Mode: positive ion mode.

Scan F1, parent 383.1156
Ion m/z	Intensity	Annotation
113.0893	62
118.0871	59
123.0781	63	C6H12NaO+
129.1047	84
132.1012	67
146.0615	105
159.0309	58
167.0387	64
175.1536	61
188.0741	79
200.0426	67
203.0518	999	C6H12NaO6+
204.0563	159
211.0774	61
235.1197	65
236.1239	58
257.1103	82
291.1024	66	C10H20NaO8+
Annotation: Ion formula probably C12H24NaO12+. Estimated probability 0.85. Retention 0.4 min.

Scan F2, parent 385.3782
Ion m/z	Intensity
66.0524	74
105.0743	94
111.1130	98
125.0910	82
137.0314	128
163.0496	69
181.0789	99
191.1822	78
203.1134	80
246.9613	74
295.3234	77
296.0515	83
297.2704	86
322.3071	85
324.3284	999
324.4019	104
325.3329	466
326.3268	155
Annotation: Composition C23H49N2O2+; not identified further. A better scan would help confirm this. Retention 7.7 min.

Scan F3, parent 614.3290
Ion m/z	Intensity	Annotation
77.0377	68	C6H5+
95.0855	71	C7H11+
97.1029	89
110.0613	46
111.1150	48
115.0873	47
155.1490	48
219.2110	46	C16H27+
220.0371	65
220.2170	47
237.2184	127
255.1376	54	C17H19O2+
311.2564	999	C19H35O3+
311.3171	82
312.2602	289
313.2682	76
396.0410	48
413.2653	60
Annotation: Ion formula probably C27H53NO12P+. Estimated probability 0.60. Retention 6.0 min.

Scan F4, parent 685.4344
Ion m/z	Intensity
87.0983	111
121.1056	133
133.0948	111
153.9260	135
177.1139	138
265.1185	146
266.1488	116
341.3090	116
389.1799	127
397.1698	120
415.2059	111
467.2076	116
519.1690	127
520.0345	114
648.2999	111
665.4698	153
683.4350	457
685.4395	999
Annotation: Ion formula probably C42H63NaO4P+. This ion alone may not settle the call. Retention 7.3 min.

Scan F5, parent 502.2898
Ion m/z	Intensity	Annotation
112.0873	202
133.0327	137
161.1385	139
163.1129	134
194.9992	204
312.6935	168
339.2201	143
339.2901	468	C21H39O3+
340.2872	177
365.1038	150
379.2794	143	C21H40NaO4+
380.2774	186
413.2753	150
441.2365	220	C21H39NaO6P+
459.2493	999	C21H41NaO7P+
459.2998	175
460.2501	403
502.2833	255	C23H46NNaO7P+ precursor
Annotation: Likely formula C23H46NO7P ([M+Na]+, ion C23H46NNaO7P+). Likely class: Glycerophospholipids. Estimated probability 0.95. Retention 6.8 min.

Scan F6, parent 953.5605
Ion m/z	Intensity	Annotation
104.1107	67
151.0099	50	C4H4N2NaO3+
247.1644	58
295.7336	48
325.2643	49
371.2992	47
427.2156	59
445.2375	131
446.2360	66
466.2863	69
488.2728	999
489.2767	379
490.2875	85
498.3600	56
541.1641	48
653.2697	49
729.3273	49	C30H60NaO14P2+
735.2339	59
Annotation: Tentatively the lipid LPE 17:1 (C22H44NO7P, [2M+Na]+). This ion alone may not settle the call. Estimated probability 0.60. Retention 6.6 min.

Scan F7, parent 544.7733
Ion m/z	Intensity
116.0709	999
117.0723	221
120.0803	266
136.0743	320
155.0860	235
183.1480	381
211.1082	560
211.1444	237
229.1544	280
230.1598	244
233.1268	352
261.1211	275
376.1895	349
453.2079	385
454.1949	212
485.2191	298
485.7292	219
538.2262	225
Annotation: Low-mass fragments fit 155.0860 C12H11+, 120.0803 C8H10N+, 116.0709 C5H10NO2+. Often a marker: 120.0803 (phenylalanine immonium); isomers are possible. Retention 4.5 min.

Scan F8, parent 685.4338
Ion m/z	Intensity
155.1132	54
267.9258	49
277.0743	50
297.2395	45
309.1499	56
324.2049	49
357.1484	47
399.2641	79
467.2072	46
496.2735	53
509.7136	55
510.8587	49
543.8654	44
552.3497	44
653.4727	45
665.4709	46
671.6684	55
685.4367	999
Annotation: Ion formula probably C42H63NaO4P+. This ion alone may not settle the call. Retention 7.8 min.

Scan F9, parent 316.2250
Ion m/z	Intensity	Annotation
70.9915	147
100.0795	143
103.0546	133	C8H7+
109.1001	130	C8H13+
149.0085	139
158.0649	143
159.0678	999
160.0732	271
162.0550	316	C9H8NO2+
168.9506	118
172.0797	155
175.9175	114
186.0913	161	C12H12NO+
199.1047	98
256.1710	122
298.2345	104
311.2088	120
316.2232	412	C20H30NO2+ precursor
Annotation: Likely formula C20H29NO2 ([M+H]+, ion C20H30NO2+). Likely class: Quinolines and derivatives. Estimated probability 0.80. Retention 7.1 min.

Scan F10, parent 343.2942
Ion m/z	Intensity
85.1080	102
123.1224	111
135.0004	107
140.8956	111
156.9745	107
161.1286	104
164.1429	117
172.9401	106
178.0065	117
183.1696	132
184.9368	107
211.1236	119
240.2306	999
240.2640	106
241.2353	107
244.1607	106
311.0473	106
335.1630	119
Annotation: Ion formula probably C19H39N2O3+. Much of the strong signal is not assigned to this ion. Retention 5.5 min.

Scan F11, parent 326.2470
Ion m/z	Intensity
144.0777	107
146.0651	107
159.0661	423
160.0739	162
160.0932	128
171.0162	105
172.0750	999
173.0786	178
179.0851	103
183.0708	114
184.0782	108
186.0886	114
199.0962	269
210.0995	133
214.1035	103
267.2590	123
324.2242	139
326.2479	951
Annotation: Likely formula C22H31NO ([M+H]+, ion C22H32NO+). Retention 7.3 min.

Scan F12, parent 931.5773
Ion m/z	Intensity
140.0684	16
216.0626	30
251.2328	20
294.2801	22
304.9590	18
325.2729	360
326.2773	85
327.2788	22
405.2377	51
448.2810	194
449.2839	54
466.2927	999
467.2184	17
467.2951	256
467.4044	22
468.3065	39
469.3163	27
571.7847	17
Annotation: Ion formula probably C44H89N2O14P2+. Likely class: Glycerophospholipids. Estimated probability 0.81. Retention 6.6 min.

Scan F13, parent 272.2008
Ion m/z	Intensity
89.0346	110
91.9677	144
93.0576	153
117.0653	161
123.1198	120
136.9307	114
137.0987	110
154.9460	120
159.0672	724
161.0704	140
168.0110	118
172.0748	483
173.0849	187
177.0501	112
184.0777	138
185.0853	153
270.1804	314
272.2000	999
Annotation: Likely formula C18H25NO ([M+H]+, ion C18H26NO+). Retention 6.4 min.

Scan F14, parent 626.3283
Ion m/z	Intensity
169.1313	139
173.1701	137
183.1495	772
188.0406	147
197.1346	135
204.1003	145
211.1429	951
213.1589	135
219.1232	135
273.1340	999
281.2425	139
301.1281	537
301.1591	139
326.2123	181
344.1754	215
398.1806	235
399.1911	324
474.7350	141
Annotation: No annotation. Retention 4.9 min.

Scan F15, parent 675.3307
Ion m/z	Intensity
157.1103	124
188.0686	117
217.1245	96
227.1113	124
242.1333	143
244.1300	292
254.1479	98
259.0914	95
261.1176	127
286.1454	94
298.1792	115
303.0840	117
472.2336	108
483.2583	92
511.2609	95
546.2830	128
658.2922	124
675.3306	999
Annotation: Neutral losses: C5H7NO3 to 546.2830. Retention 2.5 min.

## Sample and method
Organism: Achromobacter xylosoxidans
Mass spectrometer: maXis
Preparation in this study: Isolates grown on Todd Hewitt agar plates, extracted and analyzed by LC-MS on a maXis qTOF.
Medium: Todd Hewitt agar
Material: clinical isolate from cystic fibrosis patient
Dataset: CF Strains Todd Hewitt Agar
MassIVE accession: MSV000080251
